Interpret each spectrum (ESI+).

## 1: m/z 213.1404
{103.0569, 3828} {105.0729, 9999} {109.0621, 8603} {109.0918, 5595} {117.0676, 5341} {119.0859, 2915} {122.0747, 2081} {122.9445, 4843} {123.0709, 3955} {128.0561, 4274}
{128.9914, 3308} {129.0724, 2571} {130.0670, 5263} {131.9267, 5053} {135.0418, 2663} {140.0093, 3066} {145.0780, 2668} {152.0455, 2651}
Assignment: Mass differences fit C5H8 to 145.0780. Low-mass fragments fit 119.0859 C9H11+. Formula: undetermined. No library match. RT 25.1 min.

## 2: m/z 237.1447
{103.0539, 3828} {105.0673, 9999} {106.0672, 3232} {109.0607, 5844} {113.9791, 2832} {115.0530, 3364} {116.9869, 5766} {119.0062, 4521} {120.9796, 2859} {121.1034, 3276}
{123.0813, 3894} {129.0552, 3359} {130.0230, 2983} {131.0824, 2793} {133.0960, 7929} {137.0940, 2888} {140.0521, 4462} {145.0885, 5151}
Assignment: Low-mass fragments fit 133.0960 C5H13N2O2+, 129.0552 C6H9O3+. Formula: undetermined. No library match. RT 25.2 min.

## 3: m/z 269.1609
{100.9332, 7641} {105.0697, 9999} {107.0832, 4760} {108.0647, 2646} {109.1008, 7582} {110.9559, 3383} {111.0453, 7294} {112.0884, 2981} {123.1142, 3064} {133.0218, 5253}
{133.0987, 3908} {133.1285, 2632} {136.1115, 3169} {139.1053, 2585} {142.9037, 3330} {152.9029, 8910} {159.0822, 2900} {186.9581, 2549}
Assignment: Low-mass fragments fit 109.1008 C8H13+, 108.0647 C3H10NO3+, 105.0697 C8H9+. Formula: undetermined. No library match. RT 25.4 min.

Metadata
Listed for the study as a whole: rat, mouse
MS platform: 6530 QTOF/MS
Preparation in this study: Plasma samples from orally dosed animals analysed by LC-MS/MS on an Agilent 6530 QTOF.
Sample: material: plasma; time: 4 h
Dataset: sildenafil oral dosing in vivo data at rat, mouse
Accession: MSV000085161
